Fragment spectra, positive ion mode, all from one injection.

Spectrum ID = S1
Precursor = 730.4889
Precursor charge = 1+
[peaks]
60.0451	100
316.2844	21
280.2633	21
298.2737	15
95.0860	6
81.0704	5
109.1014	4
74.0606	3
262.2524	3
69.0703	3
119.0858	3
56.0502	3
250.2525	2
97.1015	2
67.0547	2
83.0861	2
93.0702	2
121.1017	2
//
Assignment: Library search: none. No formula scored well. By mass alone: 95.0860 C7H11+, 81.0704 C6H9+, 60.0451 C2H6NO+. Eluted at 291 s.

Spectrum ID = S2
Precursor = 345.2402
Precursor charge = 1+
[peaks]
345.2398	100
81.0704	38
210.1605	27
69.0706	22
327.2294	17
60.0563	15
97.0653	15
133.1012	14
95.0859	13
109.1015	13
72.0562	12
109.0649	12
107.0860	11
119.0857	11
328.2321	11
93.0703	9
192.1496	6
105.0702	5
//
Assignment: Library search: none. No formula scored well. By mass alone: 133.1012 C10H13+, 119.0857 C9H11+, 109.1015 C8H13+, 109.0649 C7H9O+, 107.0860 C8H11+, 105.0702 C8H9+, 97.0653 C6H9O+, 95.0859 C7H11+, 93.0703 C7H9+, 81.0704 C6H9+, 69.0706 C5H9+. Eluted at 293 s.

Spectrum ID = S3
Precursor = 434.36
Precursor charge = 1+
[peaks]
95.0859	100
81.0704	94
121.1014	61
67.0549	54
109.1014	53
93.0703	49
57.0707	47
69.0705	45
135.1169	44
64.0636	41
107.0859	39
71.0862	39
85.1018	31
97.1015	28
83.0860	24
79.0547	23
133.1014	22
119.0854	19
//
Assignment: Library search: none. No formula scored well. By mass alone: 133.1014 C10H13+, 119.0854 C9H11+, 109.1014 C8H13+, 107.0859 C8H11+, 97.1015 C7H13+, 95.0859 C7H11+, 93.0703 C7H9+, 85.1018 C6H13+, 83.0860 C6H11+, 81.0704 C6H9+, 79.0547 C6H7+, 71.0862 C5H11+, 69.0705 C5H9+, 67.0549 C5H7+. Eluted at 295 s.

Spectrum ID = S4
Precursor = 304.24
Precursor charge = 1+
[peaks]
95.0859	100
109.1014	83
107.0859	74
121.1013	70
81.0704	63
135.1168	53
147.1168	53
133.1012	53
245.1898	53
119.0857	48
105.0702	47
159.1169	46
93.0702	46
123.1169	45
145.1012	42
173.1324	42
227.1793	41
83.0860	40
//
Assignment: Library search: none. No formula scored well. By mass alone: 173.1324 C13H17+, 159.1169 C12H15+, 147.1168 C11H15+, 145.1012 C11H13+, 133.1012 C10H13+, 123.1169 C9H15+, 119.0857 C9H11+, 109.1014 C8H13+, 107.0859 C8H11+, 105.0702 C8H9+, 95.0859 C7H11+, 93.0702 C7H9+, 83.0860 C6H11+, 81.0704 C6H9+. Eluted at 300 s.

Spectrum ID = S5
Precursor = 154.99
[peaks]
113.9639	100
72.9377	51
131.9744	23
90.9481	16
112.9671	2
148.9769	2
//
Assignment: Reads as inorganic or metal-containing ion. (p = 0.80). Eluted at 301 s.

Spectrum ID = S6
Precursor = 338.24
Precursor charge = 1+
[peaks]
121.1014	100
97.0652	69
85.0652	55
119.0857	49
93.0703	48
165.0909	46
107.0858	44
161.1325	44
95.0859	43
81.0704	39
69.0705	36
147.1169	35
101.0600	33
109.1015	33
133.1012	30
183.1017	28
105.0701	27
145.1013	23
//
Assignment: Ion formula C20H33O4+; adduct and structure open. What was isolated is the M+1 isotope of that ion. (p = 0.95). Eluted at 302 s.

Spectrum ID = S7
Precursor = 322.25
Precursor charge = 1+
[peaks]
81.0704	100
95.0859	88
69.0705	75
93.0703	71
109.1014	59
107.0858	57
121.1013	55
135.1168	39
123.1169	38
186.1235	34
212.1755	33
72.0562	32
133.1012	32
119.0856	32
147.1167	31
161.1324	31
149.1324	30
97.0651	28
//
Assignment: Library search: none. No formula scored well. By mass alone: 161.1324 C12H17+, 149.1324 C11H17+, 147.1167 C11H15+, 133.1012 C10H13+, 123.1169 C9H15+, 119.0856 C9H11+, 109.1014 C8H13+, 107.0858 C8H11+, 97.0651 C6H9O+, 95.0859 C7H11+, 93.0703 C7H9+, 81.0704 C6H9+, 69.0705 C5H9+. Eluted at 306 s.

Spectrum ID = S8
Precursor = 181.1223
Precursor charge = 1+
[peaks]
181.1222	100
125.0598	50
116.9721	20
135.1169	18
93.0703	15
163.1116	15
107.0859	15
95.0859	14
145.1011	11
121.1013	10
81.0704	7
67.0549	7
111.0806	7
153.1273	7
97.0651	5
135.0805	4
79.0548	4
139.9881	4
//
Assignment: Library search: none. No formula scored well. By mass alone: 135.0805 C9H11O+, 125.0598 C7H9O2+, 111.0806 C7H11O+, 107.0859 C8H11+, 97.0651 C6H9O+, 95.0859 C7H11+, 93.0703 C7H9+, 81.0704 C6H9+, 79.0548 C6H7+, 67.0549 C5H7+. Eluted at 306 s.

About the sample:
Organism or sample type: Euphorbiaceae
Acquired on: Q-Exactive Plus
Preparation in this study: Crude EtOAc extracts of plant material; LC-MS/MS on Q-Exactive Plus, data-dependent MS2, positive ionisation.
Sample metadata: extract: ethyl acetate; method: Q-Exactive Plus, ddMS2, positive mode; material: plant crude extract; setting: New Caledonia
Study: New Caledonian Euphorbiaceae part2
